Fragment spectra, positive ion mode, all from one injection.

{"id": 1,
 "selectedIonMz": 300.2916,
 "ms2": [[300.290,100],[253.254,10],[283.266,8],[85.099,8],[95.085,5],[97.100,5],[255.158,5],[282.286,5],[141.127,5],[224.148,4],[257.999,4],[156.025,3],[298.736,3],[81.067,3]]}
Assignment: Tentative composition C18H38NO2+. Eluted at 8.9 min.

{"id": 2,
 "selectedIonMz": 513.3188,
 "ms2": [[341.305,100,"C21H41O3+"],[342.311,42],[511.355,11],[267.269,9,"C18H35O+"],[313.276,8,"C19H37O3+"],[471.360,8],[511.387,8],[123.119,8],[394.281,8],[143.993,7],[249.266,7],[495.912,7],[183.112,7],[155.012,7]]}
Assignment: Tentatively the lipid LPG 18:0 (C24H49O9P, [M+H]+). Eluted at 9.0 min.

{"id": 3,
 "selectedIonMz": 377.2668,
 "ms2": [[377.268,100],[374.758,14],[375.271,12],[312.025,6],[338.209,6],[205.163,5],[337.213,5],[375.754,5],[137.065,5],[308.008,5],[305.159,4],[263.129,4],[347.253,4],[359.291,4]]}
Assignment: Tentative composition C23H37O4+. This scan alone may not settle the call. Eluted at 9.0 min.

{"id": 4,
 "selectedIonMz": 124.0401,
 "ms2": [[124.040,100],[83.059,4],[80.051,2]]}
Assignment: Ion C6H6NO2+, likely [M+H]+ of C6H5NO2; structure open. Eluted at 9.0 min.

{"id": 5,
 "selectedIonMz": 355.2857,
 "ms2": [[263.236,100,"C18H31O+ loss of C3H8O3"],[337.279,64],[353.273,16],[95.078,15],[123.116,15,"C9H15+"],[245.227,14,"C18H29+"],[264.247,14],[254.132,13],[299.160,13],[83.085,12,"C6H11+"],[286.115,11],[313.302,10],[338.276,10],[304.674,10]]}
Assignment: Likely the lipid MG 18:2 (C21H38O4, [M+H]+). Eluted at 9.1 min.

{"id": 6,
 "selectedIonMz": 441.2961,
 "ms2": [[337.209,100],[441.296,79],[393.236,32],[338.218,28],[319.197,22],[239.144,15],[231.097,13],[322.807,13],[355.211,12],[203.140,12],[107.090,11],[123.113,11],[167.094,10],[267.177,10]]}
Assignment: Tentative composition C21H46O7P+. This scan alone may not settle the call. Eluted at 9.1 min.

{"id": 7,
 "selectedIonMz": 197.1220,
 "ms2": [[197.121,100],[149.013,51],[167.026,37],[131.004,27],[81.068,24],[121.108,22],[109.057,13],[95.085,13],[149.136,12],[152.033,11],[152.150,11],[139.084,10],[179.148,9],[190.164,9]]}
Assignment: No formula scored well. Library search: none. Eluted at 9.1 min.

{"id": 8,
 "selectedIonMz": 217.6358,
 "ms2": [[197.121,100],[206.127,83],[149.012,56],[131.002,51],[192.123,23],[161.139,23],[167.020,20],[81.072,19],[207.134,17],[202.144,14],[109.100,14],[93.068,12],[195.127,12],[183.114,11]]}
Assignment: No formula scored well. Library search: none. Eluted at 9.2 min.

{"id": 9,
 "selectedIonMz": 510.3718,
 "ms2": [[142.028,100],[369.356,58],[370.357,12],[175.150,11],[161.133,10,"C12H17+"],[147.116,6,"C11H15+"],[81.070,6,"C6H9+"],[109.102,6,"C8H13+"],[83.085,6,"C6H11+"],[243.214,5],[369.312,5,"C26H41O+"],[374.259,5],[271.242,5,"C20H31+"],[306.112,5]]}
Assignment: Likely CC(C)CCCC(C)C1CCC2C3CC=C4CC(OP(=O)(O)OCCN)CCC4(C)C3CCC12C or a close isomer (C29H52NO4P, [M+H]+). Eluted at 9.2 min.
Candidates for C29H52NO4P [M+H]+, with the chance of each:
- 0.34 CC(C)CCCC(C)C1CCC2C3CC=C4CC(OP(=O)(O)OCCN)CCC4(C)C3CCC12C
- 0.66 not listed

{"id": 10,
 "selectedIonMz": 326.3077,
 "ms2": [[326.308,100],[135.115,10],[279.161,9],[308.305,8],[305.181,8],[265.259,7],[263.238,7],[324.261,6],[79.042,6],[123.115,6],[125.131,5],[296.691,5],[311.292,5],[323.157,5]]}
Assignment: Ion formula C20H40NO2+; adduct and structure open. This scan alone may not settle the call. Eluted at 9.2 min.

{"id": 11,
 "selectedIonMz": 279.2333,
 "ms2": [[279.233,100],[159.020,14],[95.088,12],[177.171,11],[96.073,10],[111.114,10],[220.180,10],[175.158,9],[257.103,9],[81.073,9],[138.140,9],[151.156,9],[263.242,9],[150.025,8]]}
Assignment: Ion formula C18H31O2+; adduct and structure open. This scan alone may not settle the call. Eluted at 9.3 min.

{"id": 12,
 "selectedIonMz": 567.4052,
 "ms2": [[423.364,100,"C30H47O+"],[424.366,35],[145.050,22,"C6H9O4+"],[187.149,8,"C14H19+"],[201.165,8,"C15H21+"],[567.405,6,"C36H55O5+ precursor"],[203.182,6],[159.121,5],[127.040,5,"C6H7O3+"],[177.127,5,"C12H17O+"],[189.166,5,"C14H21+"],[425.360,4,"C26H49O4+"],[146.055,4],[175.152,4]]}
Assignment: Tentative composition C36H55O5+. Eluted at 9.3 min.

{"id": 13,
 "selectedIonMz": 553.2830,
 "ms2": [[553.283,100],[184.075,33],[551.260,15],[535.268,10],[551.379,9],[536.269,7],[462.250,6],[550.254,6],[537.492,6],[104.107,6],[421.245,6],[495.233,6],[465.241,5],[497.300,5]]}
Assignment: Losses from the precursor: H2O to 535.268. Small ions: 104.107 C5H14NO+. Often a marker: 104.107 (choline); isomers are possible. No formula scored well. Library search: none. Eluted at 9.4 min.

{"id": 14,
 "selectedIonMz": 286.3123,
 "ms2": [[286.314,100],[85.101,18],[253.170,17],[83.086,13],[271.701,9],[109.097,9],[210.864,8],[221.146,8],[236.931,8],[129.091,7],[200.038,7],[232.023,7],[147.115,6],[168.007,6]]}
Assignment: Small ions: 85.101 C6H13+, 83.086 C6H11+. No formula scored well. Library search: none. Eluted at 9.4 min.

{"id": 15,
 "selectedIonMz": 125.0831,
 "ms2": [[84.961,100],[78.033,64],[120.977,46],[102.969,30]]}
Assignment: Tentative composition C5H9N4+. This scan alone may not settle the call. Eluted at 9.4 min.

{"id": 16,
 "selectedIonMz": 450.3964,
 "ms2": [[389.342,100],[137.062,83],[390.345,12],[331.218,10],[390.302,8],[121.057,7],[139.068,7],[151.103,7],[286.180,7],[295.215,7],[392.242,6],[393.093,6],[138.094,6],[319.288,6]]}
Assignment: Tentative composition C28H52NO3+. This scan alone may not settle the call. Eluted at 9.5 min.

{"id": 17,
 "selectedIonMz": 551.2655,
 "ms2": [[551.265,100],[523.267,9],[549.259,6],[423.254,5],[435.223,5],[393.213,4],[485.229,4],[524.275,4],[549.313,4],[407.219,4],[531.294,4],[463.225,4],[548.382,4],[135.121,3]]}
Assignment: Losses from the precursor: CO to 523.267. No formula scored well. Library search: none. Eluted at 9.5 min.

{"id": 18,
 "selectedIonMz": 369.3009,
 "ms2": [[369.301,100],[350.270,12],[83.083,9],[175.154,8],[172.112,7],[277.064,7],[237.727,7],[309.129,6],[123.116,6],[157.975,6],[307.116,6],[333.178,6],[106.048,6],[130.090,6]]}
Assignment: Tentative composition C22H41O4+. This scan alone may not settle the call. Eluted at 9.5 min.

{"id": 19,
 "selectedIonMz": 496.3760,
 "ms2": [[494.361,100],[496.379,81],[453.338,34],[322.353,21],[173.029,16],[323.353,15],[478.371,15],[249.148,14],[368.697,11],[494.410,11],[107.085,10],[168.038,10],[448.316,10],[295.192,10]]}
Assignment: Tentative composition C25H55NO6P+. This scan alone may not settle the call. Eluted at 9.6 min.

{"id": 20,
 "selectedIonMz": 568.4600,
 "ms2": [[568.460,100,"C33H62NO6+ precursor"],[368.352,58,"C23H46NO2+"],[311.295,30,"C20H39O2+"],[369.361,21],[123.116,18,"C9H15+"],[394.375,8],[229.199,7],[203.179,7,"C15H23+"],[526.538,7],[369.121,7],[145.051,7,"C6H9O4+"],[328.318,6,"C20H42NO2+"],[565.366,6],[329.329,6]]}
Assignment: Ion C33H62NO6+, likely [M+H]+ of C33H61NO6; structure open. This scan alone may not settle the call. Eluted at 9.6 min.
Candidates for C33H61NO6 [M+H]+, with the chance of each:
- 0.16 CCCCCCCCCCCCCCCCCC(=O)OCCN1C(C)(C)CC(OC(=O)CCC(=O)O)CC1(C)C (in silico)
- 0.84 not listed

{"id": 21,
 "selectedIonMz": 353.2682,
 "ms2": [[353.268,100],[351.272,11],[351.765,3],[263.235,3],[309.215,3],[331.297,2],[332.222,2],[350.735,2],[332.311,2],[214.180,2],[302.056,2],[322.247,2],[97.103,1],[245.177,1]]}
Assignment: Tentative composition C21H37O4+. This scan alone may not settle the call. Eluted at 9.6 min.

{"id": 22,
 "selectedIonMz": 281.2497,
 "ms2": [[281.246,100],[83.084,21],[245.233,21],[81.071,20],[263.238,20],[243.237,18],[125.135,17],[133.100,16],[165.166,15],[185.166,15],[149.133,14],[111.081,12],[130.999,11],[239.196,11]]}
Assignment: Tentative composition C18H33O2+. Eluted at 9.6 min.

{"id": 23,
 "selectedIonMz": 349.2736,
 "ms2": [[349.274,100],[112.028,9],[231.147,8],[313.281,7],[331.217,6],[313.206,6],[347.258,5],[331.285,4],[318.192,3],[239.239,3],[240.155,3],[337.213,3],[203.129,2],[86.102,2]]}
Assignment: Tentative composition C22H37O3+. This scan alone may not settle the call. Eluted at 9.6 min.

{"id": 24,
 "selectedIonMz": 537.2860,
 "ms2": [[537.287,100,"C33H37N4O3+ precursor"],[509.296,17],[421.244,9,"C26H33N2O3+"],[422.243,8],[437.271,6,"C29H33N4+"],[497.280,5,"C32H37N2O3+ loss of CN2"],[407.224,4,"C27H27N4+"],[522.264,4],[438.271,3],[510.291,3],[436.258,3],[435.215,2,"C28H27N4O+"],[142.026,2,"C4H4N3O3+"],[435.257,2,"C29H31N4+"]]}
Assignment: Ion C33H37N4O3+, likely [M+H]+ of C33H36N4O3; structure open. Eluted at 9.6 min.

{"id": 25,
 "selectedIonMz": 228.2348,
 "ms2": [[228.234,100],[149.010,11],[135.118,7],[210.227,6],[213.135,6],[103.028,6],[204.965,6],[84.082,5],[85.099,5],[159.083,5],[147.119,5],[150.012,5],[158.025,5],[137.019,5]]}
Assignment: Tentative composition C14H30NO+. This scan alone may not settle the call. Eluted at 9.7 min.

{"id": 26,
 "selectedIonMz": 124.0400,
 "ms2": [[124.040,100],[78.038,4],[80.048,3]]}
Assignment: Ion formula C6H6NO2+; adduct and structure open. This scan alone may not settle the call. Eluted at 9.7 min.

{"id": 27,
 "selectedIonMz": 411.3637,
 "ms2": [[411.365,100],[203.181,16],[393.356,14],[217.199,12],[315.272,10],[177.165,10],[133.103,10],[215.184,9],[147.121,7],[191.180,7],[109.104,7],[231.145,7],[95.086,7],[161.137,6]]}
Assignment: Ion formula C29H47O+; adduct and structure open. This scan alone may not settle the call. Eluted at 9.8 min.

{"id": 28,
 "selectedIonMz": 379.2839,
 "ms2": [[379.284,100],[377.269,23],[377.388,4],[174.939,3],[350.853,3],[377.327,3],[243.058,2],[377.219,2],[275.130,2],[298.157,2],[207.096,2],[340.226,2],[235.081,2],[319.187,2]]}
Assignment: Ion formula C21H40NaO4+; adduct and structure open. Another ion of the same compound would help confirm this. Eluted at 9.8 min.

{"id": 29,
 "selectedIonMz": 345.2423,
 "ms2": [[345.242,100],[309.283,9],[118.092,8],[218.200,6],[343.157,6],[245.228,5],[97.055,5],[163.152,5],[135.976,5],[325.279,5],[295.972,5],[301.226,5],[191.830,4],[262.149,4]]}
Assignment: Ion formula C20H34NaO3+; adduct and structure open. Another ion of the same compound would help confirm this. Eluted at 9.8 min.

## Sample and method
Organism: Mus musculus
Instrument: maXis
Preparation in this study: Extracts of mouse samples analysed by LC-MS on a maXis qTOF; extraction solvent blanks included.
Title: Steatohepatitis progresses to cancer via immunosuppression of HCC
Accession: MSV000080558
